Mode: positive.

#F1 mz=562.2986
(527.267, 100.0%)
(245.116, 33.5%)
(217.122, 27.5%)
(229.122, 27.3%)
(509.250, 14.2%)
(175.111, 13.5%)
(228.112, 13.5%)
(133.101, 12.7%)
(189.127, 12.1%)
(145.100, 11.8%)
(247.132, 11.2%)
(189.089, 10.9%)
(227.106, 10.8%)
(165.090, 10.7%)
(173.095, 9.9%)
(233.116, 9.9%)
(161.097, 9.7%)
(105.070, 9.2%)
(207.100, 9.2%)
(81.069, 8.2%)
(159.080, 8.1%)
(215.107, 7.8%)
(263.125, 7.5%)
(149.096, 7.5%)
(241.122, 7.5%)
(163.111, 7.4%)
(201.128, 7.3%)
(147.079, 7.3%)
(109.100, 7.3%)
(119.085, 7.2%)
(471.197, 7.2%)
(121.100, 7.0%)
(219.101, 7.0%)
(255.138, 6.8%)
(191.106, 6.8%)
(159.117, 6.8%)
Small ions: 149.096 C10H13O+, 147.079 C10H11O+, 145.100 C11H13+, 133.101 C10H13+, 121.100 C9H13+, 119.085 C9H11+, 109.100 C8H13+, 105.070 C8H9+, 81.069 C6H9+. No confident formula. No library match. tR 8.7 min.

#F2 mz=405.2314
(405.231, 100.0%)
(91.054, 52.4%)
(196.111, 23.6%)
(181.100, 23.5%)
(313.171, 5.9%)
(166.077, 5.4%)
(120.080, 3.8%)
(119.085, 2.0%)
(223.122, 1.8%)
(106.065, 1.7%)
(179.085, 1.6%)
Small ions: 120.080 C8H10N+, 91.054 C7H7+. Commonly read as 91.054 (benzyl or tropylium), though other structures fit. No confident formula. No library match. tR 9.6 min.

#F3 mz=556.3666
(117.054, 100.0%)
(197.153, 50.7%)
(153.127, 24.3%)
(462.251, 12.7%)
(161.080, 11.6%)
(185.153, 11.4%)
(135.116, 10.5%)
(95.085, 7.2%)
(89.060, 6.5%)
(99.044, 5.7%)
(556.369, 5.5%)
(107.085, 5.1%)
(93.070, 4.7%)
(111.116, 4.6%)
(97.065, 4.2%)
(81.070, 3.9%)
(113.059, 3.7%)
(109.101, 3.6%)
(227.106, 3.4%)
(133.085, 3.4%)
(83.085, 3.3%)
Small ions: 161.080 C7H13O4+, 153.127 C10H17O+, 135.116 C10H15+, 117.054 C5H9O3+, 107.085 C8H11+, 99.044 C5H7O2+, 95.085 C7H11+, 89.060 C4H9O2+. No confident formula. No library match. tR 9.6 min.

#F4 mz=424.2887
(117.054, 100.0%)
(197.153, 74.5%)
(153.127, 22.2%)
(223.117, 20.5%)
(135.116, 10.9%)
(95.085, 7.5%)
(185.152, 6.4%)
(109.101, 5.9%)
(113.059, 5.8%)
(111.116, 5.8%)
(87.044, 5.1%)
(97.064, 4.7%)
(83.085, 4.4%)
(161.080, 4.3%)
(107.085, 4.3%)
Small ions: 153.127 C10H17O+, 135.116 C10H15+, 117.054 C5H9O3+, 113.059 C6H9O2+, 111.116 C8H15+, 109.101 C8H13+, 95.085 C7H11+, 87.044 C4H7O2+. No confident formula. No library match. tR 9.7 min.

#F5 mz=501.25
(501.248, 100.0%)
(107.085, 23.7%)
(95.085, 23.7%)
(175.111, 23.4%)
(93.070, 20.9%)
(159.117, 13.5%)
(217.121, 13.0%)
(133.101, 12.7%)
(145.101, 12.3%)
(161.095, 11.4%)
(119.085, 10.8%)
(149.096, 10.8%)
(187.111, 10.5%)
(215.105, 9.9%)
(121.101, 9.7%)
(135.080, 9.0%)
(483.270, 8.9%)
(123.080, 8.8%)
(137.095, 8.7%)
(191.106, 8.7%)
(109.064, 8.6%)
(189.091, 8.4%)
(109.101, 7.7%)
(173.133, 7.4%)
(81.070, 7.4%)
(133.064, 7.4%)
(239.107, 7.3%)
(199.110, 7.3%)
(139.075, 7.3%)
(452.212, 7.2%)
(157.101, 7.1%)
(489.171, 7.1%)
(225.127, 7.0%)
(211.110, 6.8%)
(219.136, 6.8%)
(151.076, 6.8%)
Small ions: 159.117 C12H15+, 157.101 C12H13+, 149.096 C10H13O+, 145.101 C11H13+, 137.095 C9H13O+, 135.080 C9H11O+, 133.101 C10H13+, 123.080 C8H11O+, 121.101 C9H13+, 119.085 C9H11+, 109.101 C8H13+, 109.064 C7H9O+, 107.085 C8H11+, 95.085 C7H11+, 93.070 C7H9+, 81.070 C6H9+. No confident formula. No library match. tR 9.5 min.

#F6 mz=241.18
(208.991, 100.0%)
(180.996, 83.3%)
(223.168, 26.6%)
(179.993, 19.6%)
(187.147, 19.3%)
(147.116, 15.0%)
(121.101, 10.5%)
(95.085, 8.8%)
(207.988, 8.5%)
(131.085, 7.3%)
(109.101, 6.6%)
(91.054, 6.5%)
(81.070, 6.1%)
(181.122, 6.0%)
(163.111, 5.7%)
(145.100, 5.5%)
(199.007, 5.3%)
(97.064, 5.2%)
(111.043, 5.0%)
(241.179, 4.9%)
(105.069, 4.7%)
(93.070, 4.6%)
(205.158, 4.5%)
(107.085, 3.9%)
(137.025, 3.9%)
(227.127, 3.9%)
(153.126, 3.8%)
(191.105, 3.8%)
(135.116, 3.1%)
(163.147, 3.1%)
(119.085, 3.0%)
Small ions: 121.101 C9H13+, 109.101 C8H13+, 97.064 C6H9O+, 95.085 C7H11+, 81.070 C6H9+. No confident formula. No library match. tR 9.1 min.

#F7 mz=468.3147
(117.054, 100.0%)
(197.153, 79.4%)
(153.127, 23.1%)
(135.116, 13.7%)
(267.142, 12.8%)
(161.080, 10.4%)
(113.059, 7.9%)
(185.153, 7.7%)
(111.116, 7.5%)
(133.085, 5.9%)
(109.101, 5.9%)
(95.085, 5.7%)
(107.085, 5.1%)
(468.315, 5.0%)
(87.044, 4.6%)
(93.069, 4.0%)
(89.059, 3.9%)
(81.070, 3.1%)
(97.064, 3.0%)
Small ions: 161.080 C7H13O4+, 153.127 C10H17O+, 135.116 C10H15+, 133.085 C6H13O3+, 117.054 C5H9O3+, 113.059 C6H9O2+, 111.116 C8H15+, 109.101 C8H13+, 107.085 C8H11+, 95.085 C7H11+. No confident formula. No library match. tR 9.6 min.

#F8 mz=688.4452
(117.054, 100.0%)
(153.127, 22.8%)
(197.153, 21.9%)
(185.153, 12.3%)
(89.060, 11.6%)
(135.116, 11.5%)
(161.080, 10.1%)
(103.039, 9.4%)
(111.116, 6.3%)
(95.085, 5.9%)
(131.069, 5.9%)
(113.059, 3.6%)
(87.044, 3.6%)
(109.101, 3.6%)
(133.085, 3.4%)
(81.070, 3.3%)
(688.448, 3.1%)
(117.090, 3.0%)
Small ions: 161.080 C7H13O4+, 153.127 C10H17O+, 135.116 C10H15+, 131.069 C6H11O3+, 117.054 C5H9O3+, 111.116 C8H15+, 103.039 C4H7O3+, 95.085 C7H11+, 89.060 C4H9O2+. No confident formula. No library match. tR 9.6 min.

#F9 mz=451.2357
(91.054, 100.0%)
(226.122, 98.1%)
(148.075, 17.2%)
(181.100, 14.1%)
Possibly a dimer of the ion at 226.122. Small ions: 91.054 C7H7+. Commonly read as 91.054 (benzyl or tropylium), though other structures fit. No confident formula. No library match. tR 9.0 min.

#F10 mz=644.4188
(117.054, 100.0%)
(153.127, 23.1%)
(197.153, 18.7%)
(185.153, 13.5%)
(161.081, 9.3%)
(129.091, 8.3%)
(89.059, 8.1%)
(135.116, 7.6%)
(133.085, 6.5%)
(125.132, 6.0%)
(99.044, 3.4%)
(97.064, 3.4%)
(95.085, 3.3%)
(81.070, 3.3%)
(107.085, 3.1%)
Small ions: 161.081 C7H13O4+, 153.127 C10H17O+, 135.116 C10H15+, 133.085 C6H13O3+, 129.091 C7H13O2+, 125.132 C9H17+, 117.054 C5H9O3+, 89.059 C4H9O2+. No confident formula. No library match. tR 9.6 min.

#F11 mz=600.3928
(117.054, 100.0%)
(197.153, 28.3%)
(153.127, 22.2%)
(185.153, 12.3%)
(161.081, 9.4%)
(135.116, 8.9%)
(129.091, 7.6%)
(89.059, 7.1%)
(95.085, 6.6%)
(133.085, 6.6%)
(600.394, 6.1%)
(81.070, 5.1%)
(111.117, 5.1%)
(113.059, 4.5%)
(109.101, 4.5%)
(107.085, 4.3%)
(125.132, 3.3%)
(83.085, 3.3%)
Small ions: 161.081 C7H13O4+, 153.127 C10H17O+, 135.116 C10H15+, 133.085 C6H13O3+, 129.091 C7H13O2+, 117.054 C5H9O3+, 111.117 C8H15+, 95.085 C7H11+, 89.059 C4H9O2+, 81.070 C6H9+. No confident formula. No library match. tR 9.6 min.

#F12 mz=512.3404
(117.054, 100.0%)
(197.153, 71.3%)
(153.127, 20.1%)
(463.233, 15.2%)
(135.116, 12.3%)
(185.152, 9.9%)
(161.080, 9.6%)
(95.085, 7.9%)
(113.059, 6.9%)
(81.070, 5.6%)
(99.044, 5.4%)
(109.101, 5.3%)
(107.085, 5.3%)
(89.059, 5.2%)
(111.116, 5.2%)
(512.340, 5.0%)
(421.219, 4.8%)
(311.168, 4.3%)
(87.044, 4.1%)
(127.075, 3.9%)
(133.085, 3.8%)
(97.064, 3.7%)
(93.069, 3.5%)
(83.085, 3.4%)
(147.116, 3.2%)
Small ions: 161.080 C7H13O4+, 153.127 C10H17O+, 135.116 C10H15+, 117.054 C5H9O3+, 113.059 C6H9O2+, 111.116 C8H15+, 109.101 C8H13+, 107.085 C8H11+, 99.044 C5H7O2+, 95.085 C7H11+, 89.059 C4H9O2+, 81.070 C6H9+. No confident formula. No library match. tR 9.6 min.

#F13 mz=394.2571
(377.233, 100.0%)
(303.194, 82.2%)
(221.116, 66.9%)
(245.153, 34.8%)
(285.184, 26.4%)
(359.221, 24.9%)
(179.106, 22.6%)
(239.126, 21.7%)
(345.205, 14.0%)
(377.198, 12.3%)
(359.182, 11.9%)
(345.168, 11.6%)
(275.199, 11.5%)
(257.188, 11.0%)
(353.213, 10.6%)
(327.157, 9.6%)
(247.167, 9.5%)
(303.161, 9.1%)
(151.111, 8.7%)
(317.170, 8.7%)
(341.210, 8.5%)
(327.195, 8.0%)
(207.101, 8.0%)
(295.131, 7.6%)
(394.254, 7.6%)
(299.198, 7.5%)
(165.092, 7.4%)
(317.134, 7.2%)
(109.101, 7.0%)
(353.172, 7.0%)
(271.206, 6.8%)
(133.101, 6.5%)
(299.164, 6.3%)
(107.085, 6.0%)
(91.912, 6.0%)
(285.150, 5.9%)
Small ions: 151.111 C10H15O+, 133.101 C10H13+, 109.101 C8H13+, 107.085 C8H11+. No confident formula. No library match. tR 9.5 min.

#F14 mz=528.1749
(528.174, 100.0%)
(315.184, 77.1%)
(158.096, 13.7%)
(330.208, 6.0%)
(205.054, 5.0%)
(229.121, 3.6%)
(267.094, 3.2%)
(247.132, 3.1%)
Small ions: 158.096 C11H12N+. No confident formula. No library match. tR 9.6 min.

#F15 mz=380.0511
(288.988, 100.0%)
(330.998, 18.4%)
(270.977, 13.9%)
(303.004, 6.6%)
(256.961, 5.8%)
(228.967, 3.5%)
No confident formula. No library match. tR 8.8 min.

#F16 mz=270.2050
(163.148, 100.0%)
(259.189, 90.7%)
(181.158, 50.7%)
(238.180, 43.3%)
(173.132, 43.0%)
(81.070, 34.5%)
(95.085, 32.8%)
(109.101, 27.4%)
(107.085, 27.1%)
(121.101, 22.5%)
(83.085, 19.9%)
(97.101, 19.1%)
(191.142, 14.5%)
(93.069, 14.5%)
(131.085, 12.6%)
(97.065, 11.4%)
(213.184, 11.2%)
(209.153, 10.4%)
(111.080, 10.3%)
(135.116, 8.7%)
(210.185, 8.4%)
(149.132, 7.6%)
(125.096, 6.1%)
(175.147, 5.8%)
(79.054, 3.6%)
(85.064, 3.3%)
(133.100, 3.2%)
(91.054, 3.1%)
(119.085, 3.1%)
Small ions: 163.148 C12H19+, 149.132 C11H17+, 135.116 C10H15+, 125.096 C8H13O+, 121.101 C9H13+, 111.080 C7H11O+, 109.101 C8H13+, 107.085 C8H11+, 97.101 C7H13+, 97.065 C6H9O+, 95.085 C7H11+, 93.069 C7H9+, 83.085 C6H11+, 81.070 C6H9+. No confident formula. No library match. tR 9.6 min.

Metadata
Source given for the study: environmental samples
MS platform: Q Exactive
Run details: setting: Amazon rain-forest soil; method: C18 reverse phase, positive mode, Q Exactive; extract: solid phase extraction (PPL), methanol; material: soil dissolved organic matter
Dataset: Soil DOM
